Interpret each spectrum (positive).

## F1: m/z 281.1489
55.0544 = 14 <C4H7+>
56.0497 = 16 <C3H6N+>
72.0807 = 100 <C4H10N+>
86.0962 = 11 <C5H12N+ (C9H9NO4 lost)>
104.0526 = 21
120.0805 = 61 <C8H10N+ (C6H11NO4 lost)>
136.0755 = 22 <C8H10NO+ (C6H11NO3 lost)>
166.0859 = 11 <C9H12NO2+ (C5H9NO2 lost)>
182.0808 = 14 <C9H12NO3+ (C5H9NO lost)>
281.1489 = 18 <C14H21N2O4+ precursor>
Annotation?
[M+H]+ of C14H20N2O4; probably Val-Tyr, CC(C)C(N)C(=O)NC(Cc1ccc(O)cc1)C(=O)O or a near isomer. (p = 0.81). It comes off at 37 s.
Ranked candidates for C14H20N2O4 [M+H]+: 23% Val-Tyr, CC(C)C(N)C(=O)NC(Cc1ccc(O)cc1)C(=O)O | 5% CCCC(N)C(=O)NC(Cc1ccc(O)cc1)C(=O)O | 72% other

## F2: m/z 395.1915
72.0807 = 13 <C4H10N+>
115.0864 = 100 <C5H11N2O+>
120.0805 = 13 <C8H10N+>
136.0755 = 67 <C8H10NO+>
143.0813 = 99 <C6H11N2O2+>
165.0543 = 40 <C9H9O3+>
169.0968 = 24 <C8H13N2O2+>
182.0809 = 82 <C9H12NO3+>
214.1182 = 53 <C9H16N3O3+ (C9H11NO3 lost)>
253.1178 = 98 <C12H17N2O4+ (C6H10N2O2 lost)>
Annotation?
Tentatively CC(N)C(=O)NC(C)C(=O)NC(C)C(=O)NC(Cc1ccc(O)cc1)C(=O)O or a related isomer (C18H26N4O6, [M+H]+). (p = 0.68). It comes off at 51 s.
Ranked candidates for C18H26N4O6 [M+H]+: 68% CC(N)C(=O)NC(C)C(=O)NC(C)C(=O)NC(Cc1ccc(O)cc1)C(=O)O | 32% other

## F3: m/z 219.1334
60.0445 = 100 <C2H6NO+ (C7H13NO3 lost)>
86.0962 = 70 <C5H12N+ (C4H7NO4 lost)>
113.0594 = 5 <C6H9O2+ (C3H10N2O2 lost)>
120.0805 = 8 <C8H10N+ (CH9NO4 lost)>
132.1016 = 58 <C6H14NO2+ (C3H5NO2 lost)>
154.9412 = 12
172.9519 = 17
173.1281 = 33 <C8H17N2O2+ (CH2O2 lost)>
201.1224 = 7 <C9H17N2O3+ (H2O lost)>
219.1332 = 22 <C9H19N2O4+ precursor>
What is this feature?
Ion C9H19N2O4+, likely [M+H]+ of C9H18N2O4; structure open. (p = 0.98). It comes off at 35 s.
Ranked candidates for C9H18N2O4 [M+H]+: 30% Serylleucine, CC(C)CC(NC(=O)C(N)CO)C(=O)O | 13% Ser-Ile, CCC(C)C(NC(=O)C(N)CO)C(=O)O | 57% other

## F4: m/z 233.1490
56.0497 = 16 <C3H6N+ (C7H15NO4 lost)>
74.0599 = 100 <C3H8NO+ (C7H13NO3 lost)>
84.0442 = 5 <C4H6NO+ (C6H15NO3 lost)>
85.0282 = 10 <C4H5O2+ (C6H16N2O2 lost)>
86.0316 = 5
86.0962 = 21 <C5H12N+ (C5H9NO4 lost)>
132.1017 = 18 <C6H14NO2+ (C4H7NO2 lost)>
187.1438 = 12 <C9H19N2O2+ (CH2O2 lost)>
215.1386 = 6 <C10H19N2O3+ (H2O lost)>
233.1490 = 20 <C10H21N2O4+ precursor>
What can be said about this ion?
Ion C10H21N2O4+, likely [M+H]+ of C10H20N2O4; structure open. Class: Carboxylic acids and derivatives. (p = 0.99). It comes off at 44 s.
Ranked candidates for C10H20N2O4 [M+H]+: 30% Threonylleucine, CC(C)CC(NC(=O)C(N)C(C)O)C(=O)O | 10% Thr-Ile, CCC(C)C(NC(=O)C(N)C(C)O)C(=O)O | 60% other

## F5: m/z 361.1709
74.0599 = 15 <C3H8NO+>
83.0602 = 15 <C4H7N2+>
84.0442 = 19 <C4H6NO+>
86.0962 = 100 <C5H12N+>
132.1016 = 17 <C6H14NO2+>
140.0704 = 14 <C7H10NO2+>
155.1175 = 14 <C8H15N2O+>
200.1390 = 57 <C9H18N3O2+ (C5H7NO5 lost)>
228.1338 = 22 <C10H18N3O3+ (C4H7NO4 lost)>
343.1966 = 17
Identity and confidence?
Ion C14H25N4O7+, likely [M+H]+ of C14H24N4O7; structure open. (p = 0.99). It comes off at 33 s.
Ranked candidates for C14H24N4O7 [M+H]+: 8% Asn-Ile-Asp, CCC(C)C(NC(=O)C(N)CC(N)=O)C(=O)NC(CC(=O)O)C(=O)O | 4% Asn-Leu-Asp, CC(C)CC(NC(=O)C(N)CC(N)=O)C(=O)NC(CC(=O)O)C(=O)O | 88% other

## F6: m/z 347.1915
60.0445 = 100 <C2H6NO+>
74.0599 = 12 <C3H8NO+>
84.0442 = 25 <C4H6NO+>
86.0962 = 28 <C5H12N+>
105.0657 = 72 <C3H9N2O2+>
132.1017 = 9 <C6H14NO2+>
181.0604 = 19 <C8H9N2O3+ (C6H18N2O3 lost)>
216.0975 = 82 <C8H14N3O4+ (C6H13NO2 lost)>
330.1653 = 9 <C14H24N3O6+ (NH3 lost)>
347.1906 = 8 <C14H27N4O6+ precursor>
What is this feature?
Ion C14H27N4O6+, likely [M+H]+ of C14H26N4O6; structure open. (p = 1.00). It comes off at 51 s.
Ranked candidates for C14H26N4O6 [M+H]+: 27% Ser-Gln-Leu, CC(C)CC(NC(=O)C(CCC(N)=O)NC(=O)C(N)CO)C(=O)O | 8% Ser-Gln-Ile, CCC(C)C(NC(=O)C(CCC(N)=O)NC(=O)C(N)CO)C(=O)O | 65% other

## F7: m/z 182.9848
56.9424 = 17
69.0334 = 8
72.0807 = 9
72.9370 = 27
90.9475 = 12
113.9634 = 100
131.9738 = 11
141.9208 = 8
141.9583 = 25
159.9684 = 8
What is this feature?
Likely inorganic or metal-containing ion. (p = 0.80). It comes off at 40 s.

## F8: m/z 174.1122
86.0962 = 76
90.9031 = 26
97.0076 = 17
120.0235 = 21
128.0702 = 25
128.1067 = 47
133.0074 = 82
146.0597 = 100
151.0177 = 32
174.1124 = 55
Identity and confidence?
Ion C8H16NO3+, likely [M+H]+ of C8H15NO3; structure open. It comes off at 53 s.

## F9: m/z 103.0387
53.0389 = 4
56.9650 = 3
57.0337 = 34 <C3H5O+ (CH2O2 lost)>
58.0734 = 2
60.0445 = 5
84.9595 = 4
85.0282 = 94 <C4H5O2+ (H2O lost)>
86.0316 = 8
95.0490 = 7
103.0388 = 100 <C4H7O3+ precursor>
Best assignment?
Best ion formula, uncertain: C4H7O3+. (p = 0.58). It comes off at 39 s.

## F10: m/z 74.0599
56.0497 = 84 <C3H6N+ (H2O lost)>
57.0337 = 29 <C3H5O+ (NH3 lost)>
57.0700 = 2
74.0599 = 100 <C3H8NO+ precursor>
Which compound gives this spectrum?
Composition C3H8NO+; not identified further. Possibly formed in the source. (p = 1.00). It comes off at 53 s.

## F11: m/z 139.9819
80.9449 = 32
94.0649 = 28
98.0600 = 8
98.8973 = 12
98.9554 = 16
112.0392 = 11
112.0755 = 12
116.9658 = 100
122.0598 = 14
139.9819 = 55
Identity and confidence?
Likely inorganic or metal-containing ion. (p = 0.80). It comes off at 45 s.

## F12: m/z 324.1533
110.0710 = 30 <C5H8N3+>
112.0503 = 24 <C4H6N3O+>
115.0863 = 80 <C5H11N2O+>
120.0805 = 36 <C8H10N+>
136.0755 = 96 <C8H10NO+ (C7H12N2O4 lost)>
143.0812 = 49 <C6H11N2O2+ (C9H11NO3 lost)>
156.0764 = 24 <C6H10N3O2+ (C9H12O3 lost)>
165.0543 = 45 <C9H9O3+ (C6H13N3O2 lost)>
182.0808 = 100 <C9H12NO3+ (C6H10N2O2 lost)>
253.1174 = 19 <C12H17N2O4+ (C3H5NO lost)>
Best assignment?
Tentatively Ala-Ala-Tyr, CC(N)C(=O)NC(C)C(=O)NC(Cc1ccc(O)cc1)C(=O)O or a related isomer (C15H21N3O5, [M+H]+). (p = 0.62). It comes off at 38 s.
Ranked candidates for C15H21N3O5 [M+H]+: 62% Ala-Ala-Tyr, CC(N)C(=O)NC(C)C(=O)NC(Cc1ccc(O)cc1)C(=O)O | 38% other

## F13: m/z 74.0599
56.0497 = 83 <C3H6N+ (H2O lost)>
57.0337 = 30 <C3H5O+ (NH3 lost)>
74.0599 = 100 <C3H8NO+ precursor>
Annotation?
Composition C3H8NO+; not identified further. Possibly formed in the source. (p = 1.00). It comes off at 42 s.

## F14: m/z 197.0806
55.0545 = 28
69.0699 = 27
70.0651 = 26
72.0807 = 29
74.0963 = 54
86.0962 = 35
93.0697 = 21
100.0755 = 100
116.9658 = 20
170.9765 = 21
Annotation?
By mass alone: 93.0697 C7H9+, 69.0699 C5H9+, 55.0545 C4H7+. It comes off at 48 s.

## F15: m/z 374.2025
70.0287 = 29 <C3H4NO+>
70.0651 = 29 <C4H8N+>
84.0442 = 97 <C4H6NO+>
86.0962 = 89 <C5H12N+>
87.0551 = 97 <C3H7N2O+>
98.0234 = 42 <C4H4NO2+>
115.0499 = 33 <C4H7N2O2+>
132.0765 = 84 <C4H10N3O2+>
226.0817 = 50 <C9H12N3O4+ (C6H16N2O2 lost)>
243.1085 = 100 <C9H15N4O4+ (C6H13NO2 lost)>
What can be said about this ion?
Tentatively Asn-Gln-Ile, CCC(C)C(NC(=O)C(CCC(N)=O)NC(=O)C(N)CC(N)=O)C(=O)O or a related isomer (C15H27N5O6, [M+H]+). Class: Polypeptides. (p = 0.51). It comes off at 47 s.
Ranked candidates for C15H27N5O6 [M+H]+: 20% Asn-Gln-Ile, CCC(C)C(NC(=O)C(CCC(N)=O)NC(=O)C(N)CC(N)=O)C(=O)O | 11% Asn-Gln-Leu, CC(C)CC(NC(=O)C(CCC(N)=O)NC(=O)C(N)CC(N)=O)C(=O)O | 69% other

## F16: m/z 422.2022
70.0651 = 14 <C4H8N+>
83.0602 = 35 <C4H7N2+>
84.0442 = 100 <C4H6NO+>
84.0806 = 15 <C5H10N+>
120.0806 = 54 <C8H10N+>
128.0815 = 25 <C5H10N3O+>
129.0656 = 34 <C5H9N2O2+>
166.0860 = 33 <C9H12NO2+>
240.0974 = 35 <C10H14N3O4+ (C9H14N2O2 lost)>
404.1918 = 32 <C19H26N5O5+ (H2O lost)>
Best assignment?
[M+H]+ of C19H27N5O6; probably Gln-Gln-Phe, NC(=O)CCC(N)C(=O)NC(CCC(N)=O)C(=O)NC(Cc1ccccc1)C(=O)O or a near isomer. (p = 0.72). It comes off at 33 s.
Ranked candidates for C19H27N5O6 [M+H]+: 72% Gln-Gln-Phe, NC(=O)CCC(N)C(=O)NC(CCC(N)=O)C(=O)NC(Cc1ccccc1)C(=O)O | 28% other

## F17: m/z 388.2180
72.0807 = 19 <C4H10N+>
83.0602 = 34 <C4H7N2+>
84.0442 = 100 <C4H6NO+>
86.0962 = 47 <C5H12N+>
101.0708 = 14 <C4H9N2O+>
128.0815 = 24 <C5H10N3O+>
129.0656 = 33 <C5H9N2O2+>
132.1016 = 15 <C6H14NO2+>
240.0974 = 36 <C10H14N3O4+ (C6H16N2O2 lost)>
370.2075 = 34 <C16H28N5O5+ (H2O lost)>
Which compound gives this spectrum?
Tentatively Gln-Gln-Ile, CCC(C)C(NC(=O)C(CCC(N)=O)NC(=O)C(N)CCC(N)=O)C(=O)O or a related isomer (C16H29N5O6, [M+H]+). (p = 0.50). It comes off at 32 s.
Ranked candidates for C16H29N5O6 [M+H]+: 28% Gln-Gln-Leu, CC(C)CC(NC(=O)C(CCC(N)=O)NC(=O)C(N)CCC(N)=O)C(=O)O | 15% Gln-Gln-Ile, CCC(C)C(NC(=O)C(CCC(N)=O)NC(=O)C(N)CCC(N)=O)C(=O)O | 57% other

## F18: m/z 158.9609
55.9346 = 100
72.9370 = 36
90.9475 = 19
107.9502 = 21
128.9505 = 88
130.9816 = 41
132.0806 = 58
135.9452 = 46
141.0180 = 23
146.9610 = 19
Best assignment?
Likely inorganic or metal-containing ion. (p = 0.80). It comes off at 45 s.

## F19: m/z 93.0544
53.0387 = 15
56.9650 = 4
57.0337 = 100 <C3H5O+ (2 H2O lost)>
57.0574 = 10
60.9577 = 14
65.0385 = 6
71.0729 = 21
75.0439 = 11 <C3H7O2+ (H2O lost)>
85.0887 = 4
91.0540 = 37
Annotation?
Likely Glycerol, OCC(O)CO (C3H8O3, [M+H]+). (p = 0.79). It comes off at 46 s.
Ranked candidates for C3H8O3 [M+H]+: 79% Glycerol, OCC(O)CO | 21% other

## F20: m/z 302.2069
70.0651 = 16 <C4H8N+>
72.0807 = 47 <C4H10N+>
84.0443 = 6 <C4H6NO+>
84.0806 = 12 <C5H10N+>
86.0962 = 100 <C5H12N+>
120.0807 = 6 <C8H10N+ (C6H18N2O4 lost)>
129.1020 = 7 <C6H13N2O+ (C8H15NO3 lost)>
185.1645 = 38 <C10H21N2O+ (C4H7NO3 lost)>
189.1230 = 7 <C8H17N2O3+ (C6H11NO lost)>
213.1593 = 24 <C11H21N2O2+ (C3H7NO2 lost)>
What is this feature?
Tentatively Ile-Val-Ala, CCC(C)C(N)C(=O)NC(C(=O)NC(C)C(=O)O)C(C)C or a related isomer (C14H27N3O4, [M+H]+). (p = 0.51). It comes off at 33 s.
Ranked candidates for C14H27N3O4 [M+H]+: 24% Ile-Val-Ala, CCC(C)C(N)C(=O)NC(C(=O)NC(C)C(=O)O)C(C)C | 4% Val-Ile-Ala, CCC(C)C(NC(=O)C(N)C(C)C)C(=O)NC(C)C(=O)O | 3% Leu-Val-Ala, CC(C)CC(N)C(=O)NC(C(=O)NC(C)C(=O)O)C(C)C | 69% other

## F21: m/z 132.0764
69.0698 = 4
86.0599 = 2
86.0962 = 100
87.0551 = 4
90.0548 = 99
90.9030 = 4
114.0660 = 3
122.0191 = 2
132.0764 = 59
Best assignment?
Likely Creatine, CN(CC(=O)O)C(=N)N (C4H9N3O2, [M+H]+). It comes off at 35 s.

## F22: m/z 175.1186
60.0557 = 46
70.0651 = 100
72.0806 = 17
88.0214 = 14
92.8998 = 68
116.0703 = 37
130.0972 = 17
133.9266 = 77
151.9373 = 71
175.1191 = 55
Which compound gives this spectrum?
Composition C6H15N4O2+; not identified further. Possibly formed in the source. It comes off at 35 s.

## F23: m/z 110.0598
65.0386 = 2 <C5H5+ (CH3NO lost)>
67.0417 = 3
68.0495 = 3 <C4H6N+ (C2H2O lost)>
77.9986 = 2
80.0494 = 2 <C5H6N+ (CH2O lost)>
82.0650 = 18 <C5H8N+ (CO lost)>
87.0039 = 11
92.0494 = 2 <C6H6N+ (H2O lost)>
96.0091 = 1
110.0599 = 100 <C6H8NO+ precursor>
Best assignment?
Best ion formula, uncertain: C6H8NO+. (p = 0.89). It comes off at 51 s.

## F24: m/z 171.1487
55.0544 = 44 <C4H7+ (C5H12N2O lost)>
69.0698 = 11 <C5H9+ (C4H10N2O lost)>
72.0443 = 96 <C3H6NO+ (C6H13N lost)>
72.0807 = 37 <C4H10N+ (C5H9NO lost)>
79.0540 = 9 <C6H7+ (C3H12N2O lost)>
83.0853 = 32 <C6H11+ (C3H8N2O lost)>
86.0962 = 10 <C5H12N+ (C4H7NO lost)>
89.0707 = 84 <C3H9N2O+ (C6H10 lost)>
97.1009 = 11 <C7H13+ (C2H6N2O lost)>
171.1488 = 100 <C9H19N2O+ precursor>
What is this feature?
Ion C9H19N2O+, likely [M+H]+ of C9H18N2O; structure open. (p = 0.89). It comes off at 37 s.
Ranked candidates for C9H18N2O [M+H]+: 36% 3-Cyclohexyl-1,1-dimethylurea, CN(C)C(=O)NC1CCCCC1 | 64% other

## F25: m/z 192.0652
118.0648 = 3
123.9641 = 4
128.0492 = 3
132.0441 = 4
146.0280 = 3
146.0597 = 100 <C9H8NO+ (CH2O2 lost)>
146.0959 = 4
164.1062 = 3
174.0545 = 6 <C10H8NO2+ (H2O lost)>
192.0642 = 12 <C10H10NO3+ precursor>
What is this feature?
Ion C10H10NO3+, likely [M+H]+ of C10H9NO3; structure open. (p = 0.82). It comes off at 34 s.
Ranked candidates for C10H9NO3 [M+H]+: 46% (2-oxo-2,3-dihydro-1H-indol-3-yl)acetic acid, O=C(O)CC1C(O)=Nc2ccccc21 | 10% 5-hydroxyindole-3-acetic acid, O=C(O)Cc1c[nH]c2ccc(O)cc12 | 44% other

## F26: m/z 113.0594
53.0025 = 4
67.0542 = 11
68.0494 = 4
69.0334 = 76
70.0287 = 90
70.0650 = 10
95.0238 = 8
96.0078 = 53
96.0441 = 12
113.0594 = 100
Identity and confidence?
Losses from the precursor: CH2O2 to 67.0542. By mass alone: 70.0287 C3H4NO+, 69.0334 C4H5O+, 67.0542 C5H7+. It comes off at 36 s.

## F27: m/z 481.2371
70.0650 = 10 <C4H8N+>
84.0806 = 6 <C5H10N+>
120.0805 = 6 <C8H10N+>
136.0754 = 8 <C8H10NO+>
165.0266 = 7 <C5H6N2NaO3+>
226.0792 = 12 <C7H13N3NaO4+>
339.1632 = 17 <C13H24N4NaO5+ (C6H10N2O2 lost)>
368.1524 = 9 <C13H23N5NaO6+ (C6H11NO lost)>
410.1997 = 22 <C16H29N5NaO6+ (C3H5NO lost)>
481.2366 = 100 <C19H34N6NaO7+ precursor>
Annotation?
Ion C19H34N6NaO7+, likely [M+Na]+ of C19H34N6O7; structure open. (p = 0.84). It comes off at 35 s.

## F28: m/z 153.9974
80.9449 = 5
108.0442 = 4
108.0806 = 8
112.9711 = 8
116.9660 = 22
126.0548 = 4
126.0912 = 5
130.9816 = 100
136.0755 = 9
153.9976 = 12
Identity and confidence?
Likely inorganic or metal-containing ion. (p = 0.80). It comes off at 47 s.

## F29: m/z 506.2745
70.0651 = 44 <C4H8N+>
72.0807 = 29 <C4H10N+>
74.0599 = 37 <C3H8NO+>
84.0442 = 10 <C4H6NO+>
86.0962 = 17 <C5H12N+>
112.0867 = 11
115.0863 = 14
211.1555 = 8
241.1292 = 24
506.2748 = 100 <C27H40NO8+ precursor>
Best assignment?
Best ion formula, uncertain: C27H40NO8+. The call may need more than this one scan. (p = 0.53). It comes off at 50 s.

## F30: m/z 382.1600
56.0497 = 5 <C3H6N+>
74.0599 = 28 <C3H8NO+>
84.0443 = 5 <C4H6NO+>
120.0806 = 100 <C8H10N+>
176.1067 = 27 <C11H14NO+>
186.0909 = 4 <C12H12NO+ (C5H12N2O6 lost)>
221.1281 = 27 <C12H17N2O2+ (C5H7NO5 lost)>
235.0914 = 17 <C8H15N2O6+ (C9H9NO lost)>
249.1229 = 28 <C13H17N2O3+ (C4H7NO4 lost)>
364.1476 = 6
Annotation?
Tentatively Phe-Thr-Asp, CC(O)C(NC(=O)C(N)Cc1ccccc1)C(=O)NC(CC(=O)O)C(=O)O or a related isomer (C17H23N3O7, [M+H]+). Class: Polypeptides. (p = 0.51). It comes off at 52 s.
Ranked candidates for C17H23N3O7 [M+H]+: 51% Phe-Thr-Asp, CC(O)C(NC(=O)C(N)Cc1ccccc1)C(=O)NC(CC(=O)O)C(=O)O | 49% other

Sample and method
Species: Mus musculus
MS platform: Q Exactive
Preparation in this study: Aqueous-organic mixed extraction of stomach tissue; reverse phase C8 LC, Q Exactive Plus, positive ESI, data-dependent MS2.
Sample: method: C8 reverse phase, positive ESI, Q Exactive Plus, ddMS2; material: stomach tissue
Data set: Mice GIMap Stomach Positive
Accession: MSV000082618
